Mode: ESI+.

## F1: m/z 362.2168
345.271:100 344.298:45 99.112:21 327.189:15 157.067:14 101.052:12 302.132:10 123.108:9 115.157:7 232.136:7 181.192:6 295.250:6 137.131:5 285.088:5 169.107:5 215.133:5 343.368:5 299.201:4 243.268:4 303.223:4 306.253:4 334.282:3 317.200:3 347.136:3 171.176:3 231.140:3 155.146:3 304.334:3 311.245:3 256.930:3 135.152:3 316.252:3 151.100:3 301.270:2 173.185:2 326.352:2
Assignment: Ion formula C17H32NO7+; adduct and structure open. This scan alone may not settle the call. Observed at 628 s.

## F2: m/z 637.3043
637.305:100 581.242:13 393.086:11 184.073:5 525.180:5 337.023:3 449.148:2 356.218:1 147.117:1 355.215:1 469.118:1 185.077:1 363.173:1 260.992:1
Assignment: Losses from the precursor: C4H8 to 581.242. By mass alone: 147.117 C11H15+. Observed at 587 s.

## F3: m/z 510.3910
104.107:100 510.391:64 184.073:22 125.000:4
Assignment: Likely the lipid LPC O-18:0 (C26H56NO6P, [M+H]+). Observed at 604 s.
Annotated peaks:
m/z 104.107 C5H14NO+
m/z 125.000 C2H6O4P+
m/z 184.073 C5H15NO4P+
m/z 510.391 C26H57NO6P+ precursor

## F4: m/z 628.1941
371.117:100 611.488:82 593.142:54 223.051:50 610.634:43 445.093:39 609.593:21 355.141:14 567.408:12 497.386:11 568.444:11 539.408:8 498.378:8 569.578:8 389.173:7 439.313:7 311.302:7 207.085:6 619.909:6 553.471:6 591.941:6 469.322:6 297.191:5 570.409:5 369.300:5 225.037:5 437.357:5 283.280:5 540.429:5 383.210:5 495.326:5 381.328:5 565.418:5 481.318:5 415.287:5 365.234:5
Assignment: Likely siloxane background ion. This scan alone may not settle the call. Observed at 614 s.

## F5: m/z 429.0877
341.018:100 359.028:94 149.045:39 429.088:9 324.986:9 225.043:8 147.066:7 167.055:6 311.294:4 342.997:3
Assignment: Likely siloxane background ion. Observed at 620 s.

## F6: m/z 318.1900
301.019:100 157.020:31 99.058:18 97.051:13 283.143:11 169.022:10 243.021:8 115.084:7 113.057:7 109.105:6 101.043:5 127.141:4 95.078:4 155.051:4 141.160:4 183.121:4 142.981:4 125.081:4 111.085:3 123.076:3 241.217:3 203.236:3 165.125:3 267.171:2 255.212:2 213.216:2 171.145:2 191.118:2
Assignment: Ion formula C15H28NO6+; adduct and structure open. This scan alone may not settle the call. Some main peaks are unassigned, so the spectrum may be mixed. Observed at 576 s.

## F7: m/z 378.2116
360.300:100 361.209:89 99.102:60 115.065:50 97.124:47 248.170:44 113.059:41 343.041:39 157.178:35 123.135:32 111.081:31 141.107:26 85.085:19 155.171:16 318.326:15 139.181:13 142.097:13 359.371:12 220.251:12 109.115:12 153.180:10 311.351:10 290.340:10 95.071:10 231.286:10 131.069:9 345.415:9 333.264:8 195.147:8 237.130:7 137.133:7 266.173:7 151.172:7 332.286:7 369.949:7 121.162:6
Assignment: Ion formula probably C17H32NO8+. This scan alone may not settle the call. Observed at 604 s.

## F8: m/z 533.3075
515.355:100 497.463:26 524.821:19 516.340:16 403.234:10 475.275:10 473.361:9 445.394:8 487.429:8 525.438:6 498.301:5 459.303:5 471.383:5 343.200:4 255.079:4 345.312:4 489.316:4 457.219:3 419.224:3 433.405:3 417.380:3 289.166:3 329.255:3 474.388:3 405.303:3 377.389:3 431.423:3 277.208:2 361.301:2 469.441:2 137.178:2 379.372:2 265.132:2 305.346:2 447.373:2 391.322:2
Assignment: Ion formula probably C30H45O8+. This scan alone may not settle the call. Some main peaks are unassigned, so the spectrum may be mixed. Observed at 635 s.

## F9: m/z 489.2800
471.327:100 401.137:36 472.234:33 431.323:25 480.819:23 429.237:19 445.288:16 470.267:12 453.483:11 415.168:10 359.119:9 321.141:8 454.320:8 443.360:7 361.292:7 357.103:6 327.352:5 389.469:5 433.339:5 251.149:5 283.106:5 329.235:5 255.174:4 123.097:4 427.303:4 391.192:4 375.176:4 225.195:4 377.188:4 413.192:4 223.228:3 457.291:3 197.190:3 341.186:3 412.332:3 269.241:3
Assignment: Ion formula probably C26H42NaO7+. This scan alone may not settle the call. Observed at 580 s.

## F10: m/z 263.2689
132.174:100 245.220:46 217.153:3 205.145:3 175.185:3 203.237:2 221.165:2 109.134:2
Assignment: Ion formula probably C14H35N2O2+. This scan alone may not settle the call. Some main peaks are unassigned, so the spectrum may be mixed. Observed at 591 s.

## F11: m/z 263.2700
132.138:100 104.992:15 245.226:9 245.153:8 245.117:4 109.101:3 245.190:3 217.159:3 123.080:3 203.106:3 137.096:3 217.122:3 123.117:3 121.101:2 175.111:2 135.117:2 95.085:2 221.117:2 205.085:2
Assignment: Ion formula probably C14H35N2O2+. Observed at 630 s.
Annotated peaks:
m/z 132.138 C7H18NO+

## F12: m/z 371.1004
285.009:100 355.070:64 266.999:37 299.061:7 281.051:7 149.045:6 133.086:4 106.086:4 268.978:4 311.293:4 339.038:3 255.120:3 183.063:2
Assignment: Likely siloxane background ion. This scan alone may not settle the call. Observed at 618 s.

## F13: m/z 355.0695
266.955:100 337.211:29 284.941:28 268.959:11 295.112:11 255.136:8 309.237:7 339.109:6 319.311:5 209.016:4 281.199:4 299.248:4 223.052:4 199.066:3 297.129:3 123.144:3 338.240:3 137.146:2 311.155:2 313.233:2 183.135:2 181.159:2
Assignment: Likely siloxane background ion. This scan alone may not settle the call. Observed at 618 s.

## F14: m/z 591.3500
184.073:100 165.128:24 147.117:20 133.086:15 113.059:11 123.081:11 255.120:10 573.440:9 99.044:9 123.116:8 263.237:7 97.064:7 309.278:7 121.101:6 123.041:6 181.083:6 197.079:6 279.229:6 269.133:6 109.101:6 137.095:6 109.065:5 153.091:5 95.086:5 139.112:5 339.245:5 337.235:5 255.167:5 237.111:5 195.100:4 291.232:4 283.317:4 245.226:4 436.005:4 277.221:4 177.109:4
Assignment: By mass alone: 165.128 C11H17O+, 153.091 C9H13O2+, 147.117 C11H15+, 133.086 C6H13O3+, 123.116 C9H15+, 123.081 C8H11O+, 121.101 C9H13+, 113.059 C6H9O2+, 109.101 C8H13+, 109.065 C7H9O+, 99.044 C5H7O2+. Commonly read as 133.086 (polyethylene glycol unit), though other structures fit. Candidate ion formulas, none certain: C31H52NaO9+, score 0.13. Observed at 591 s.

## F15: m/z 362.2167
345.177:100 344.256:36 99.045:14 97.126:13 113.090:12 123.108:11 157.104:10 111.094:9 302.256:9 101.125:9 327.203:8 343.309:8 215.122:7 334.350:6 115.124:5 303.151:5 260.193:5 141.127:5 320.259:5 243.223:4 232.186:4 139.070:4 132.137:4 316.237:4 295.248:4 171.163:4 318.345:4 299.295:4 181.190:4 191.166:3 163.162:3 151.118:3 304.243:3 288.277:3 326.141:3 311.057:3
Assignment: Ion formula C17H32NO7+; adduct and structure open. This scan alone may not settle the call. Observed at 606 s.

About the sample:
Acquired on: LTQ Velos ETD
Study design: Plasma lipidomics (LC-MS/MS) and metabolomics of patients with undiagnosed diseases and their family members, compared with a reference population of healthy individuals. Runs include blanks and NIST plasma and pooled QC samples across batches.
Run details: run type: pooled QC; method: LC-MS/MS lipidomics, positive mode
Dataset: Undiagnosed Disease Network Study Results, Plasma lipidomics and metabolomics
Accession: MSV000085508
